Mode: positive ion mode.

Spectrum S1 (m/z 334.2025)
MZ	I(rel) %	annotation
334.2015	100	C19H28NO4+ precursor
263.1615	15
293.1742	11	C17H25O4+ (loss of C2H3N)
317.2125	8
299.2008	7
257.1532	6	C17H21O2+ (loss of C2H7NO2)
231.1381	6	C15H19O2+ (loss of C4H9NO2)
285.1490	6	C18H21O3+ (loss of CH7NO)
225.1286	6	C16H17O+ (loss of C3H11NO3)
316.1969	6
Call: Best ion formula, uncertain: C19H28NO4+. A better scan would help confirm this. RT 0.8 min.

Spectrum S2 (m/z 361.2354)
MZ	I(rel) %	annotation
129.0185	100	C5H5O4+
361.2361	44	C20H34NaO4+ precursor
185.0811	38	C9H13O4+ (loss of C11H21Na)
157.0135	6
111.0081	6	C5H3O3+
139.0028	5
291.1928	2
259.1537	1
93.0705	1
Call: C20H34NaO4+; most likely C20H34O4 as [M+Na]+. No structure assigned. A better scan would help confirm this. RT 0.8 min.

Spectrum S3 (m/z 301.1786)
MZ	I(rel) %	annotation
301.1791	100	C19H25O3+ precursor
240.2324	56
283.2071	22
81.0707	20	C6H9+
95.0861	19	C7H11+
133.1016	16	C10H13+ (loss of C9H12O3)
269.1541	16	C18H21O2+ (loss of CH4O)
109.1018	14	C8H13+ (loss of C11H12O3)
107.0861	14	C8H11+ (loss of C11H14O3)
145.1013	14	C11H13+ (loss of C8H12O3)
Call: Best ion formula, uncertain: C19H25O3+. Possibly formed in the source. RT 0.9 min.

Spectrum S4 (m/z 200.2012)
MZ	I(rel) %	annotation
200.2013	100	C12H26NO+ precursor
88.0763	12	C4H10NO+ (loss of C8H16)
102.0919	9	C5H12NO+ (loss of C7H14)
116.1074	3	C6H14NO+ (loss of C6H12)
81.0706	2	C6H9+ (loss of C6H17NO)
95.0860	1	C7H11+ (loss of C5H15NO)
130.1228	1	C7H16NO+ (loss of C5H10)
144.1387	1	C8H18NO+ (loss of C4H8)
171.1044	1
185.1197	1
Call: [M+H]+ of C12H25NO; a weak lead is Dodecanamide, CCCCCCCCCCCC(N)=O or something close to it. RT 0.9 min.
Possible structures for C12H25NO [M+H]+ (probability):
Dodecanamide, CCCCCCCCCCCC(N)=O: 0.55
not listed: 0.45

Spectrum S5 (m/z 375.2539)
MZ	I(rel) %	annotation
375.2525	100	C23H35O4+ precursor
232.1698	12
224.1651	6
357.2506	5
133.1014	4	C10H13+
95.0861	3	C7H11+
107.0859	3	C8H11+
93.0706	3	C7H9+
121.1015	3	C9H13+
81.0707	3	C6H9+
Call: The ion is C23H35O4+. RT 0.9 min.

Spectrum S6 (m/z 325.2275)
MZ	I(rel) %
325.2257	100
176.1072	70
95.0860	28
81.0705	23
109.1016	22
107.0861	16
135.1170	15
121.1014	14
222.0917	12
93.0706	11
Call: By mass alone: 135.1170 C10H15+, 121.1014 C9H13+, 109.1016 C8H13+, 107.0861 C8H11+, 95.0860 C7H11+, 93.0706 C7H9+, 81.0705 C6H9+. Ranked ion formulas (unconfirmed): C21H29N2O+ (score 0.47, explains 91%). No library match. RT 0.9 min.

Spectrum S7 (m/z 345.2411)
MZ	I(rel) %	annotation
345.2408	100	C20H34NaO3+ precursor
95.0863	8	C7H11+
109.1019	8	C8H13+
81.0704	7	C6H9+
107.0860	7	C8H11+
313.1801	6
160.0756	5
133.1016	5	C10H13+
157.1015	5	C12H13+ (loss of C8H21NaO3)
145.1015	5	C11H13+
Call: Best ion formula, uncertain: C20H34NaO3+. This ion alone may not settle the call. RT 0.9 min.

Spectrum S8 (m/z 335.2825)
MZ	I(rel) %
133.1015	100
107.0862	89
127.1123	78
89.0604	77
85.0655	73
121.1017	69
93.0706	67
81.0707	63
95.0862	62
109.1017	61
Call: By mass alone: 133.1015 C10H13+, 121.1017 C9H13+, 109.1017 C8H13+, 107.0862 C8H11+, 95.0862 C7H11+, 93.0706 C7H9+, 89.0604 C4H9O2+, 81.0707 C6H9+. Commonly read as 89.0604 (polyethylene glycol unit), though other structures fit. Formula: undetermined. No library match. RT 0.9 min.

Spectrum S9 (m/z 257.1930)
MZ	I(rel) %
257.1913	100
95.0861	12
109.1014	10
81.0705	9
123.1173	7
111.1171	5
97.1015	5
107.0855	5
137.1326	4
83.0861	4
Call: By mass alone: 137.1326 C10H17+, 123.1173 C9H15+, 111.1171 C8H15+, 109.1014 C8H13+, 97.1015 C7H13+, 95.0861 C7H11+, 83.0861 C6H11+, 81.0705 C6H9+. Formula: undetermined. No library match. RT 1.0 min.

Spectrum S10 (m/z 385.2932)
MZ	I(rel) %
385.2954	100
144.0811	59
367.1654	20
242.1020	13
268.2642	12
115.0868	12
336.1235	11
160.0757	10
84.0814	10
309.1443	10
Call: By mass alone: 144.0811 C10H10N+, 115.0868 C5H11N2O+, 84.0814 C5H10N+. Commonly read as 84.0814 (lysine or pipecolate immonium), though other structures fit. Formula: undetermined. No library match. RT 1.1 min.

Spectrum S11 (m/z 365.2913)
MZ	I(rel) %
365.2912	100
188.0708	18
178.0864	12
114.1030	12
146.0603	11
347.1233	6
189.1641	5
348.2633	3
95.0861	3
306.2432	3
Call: By mass alone: 95.0861 C7H11+. Formula: undetermined. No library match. RT 1.1 min.

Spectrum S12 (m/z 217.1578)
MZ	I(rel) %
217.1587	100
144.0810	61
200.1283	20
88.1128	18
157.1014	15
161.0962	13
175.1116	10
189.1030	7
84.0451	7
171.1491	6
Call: Best ion formula, uncertain: C15H21O+. RT 1.1 min.

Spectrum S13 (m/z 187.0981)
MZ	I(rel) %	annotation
148.0871	100	C8H10N3+ (loss of C2HN)
107.0609	69	C6H7N2+ (loss of C4H4N2)
162.1028	9
172.0870	8
121.0764	7	C7H9N2+ (loss of C3H2N2)
149.0948	6
109.0765	5	C6H9N2+ (loss of C4H2N2)
146.0714	4	C8H8N3+ (loss of C2H3N)
174.0778	4
106.9049	4
Call: Best ion formula, uncertain: C10H11N4+. RT 11.0 min.

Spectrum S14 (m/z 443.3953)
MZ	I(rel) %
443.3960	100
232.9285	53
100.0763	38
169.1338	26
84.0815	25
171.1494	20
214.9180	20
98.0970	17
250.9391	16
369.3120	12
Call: By mass alone: 98.0970 C6H12N+, 84.0815 C5H10N+. Commonly read as 84.0815 (lysine or pipecolate immonium), though other structures fit. Formula: undetermined. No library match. RT 14.1 min.

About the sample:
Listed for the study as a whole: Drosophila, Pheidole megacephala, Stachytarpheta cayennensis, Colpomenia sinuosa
Instrument: Q Exactive
Extract: methanol (100%)
Method: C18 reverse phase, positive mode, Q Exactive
Material: seawater dissolved organic matter
Latitude and longitude as deposited: 21.63 N, 158.05 W
Data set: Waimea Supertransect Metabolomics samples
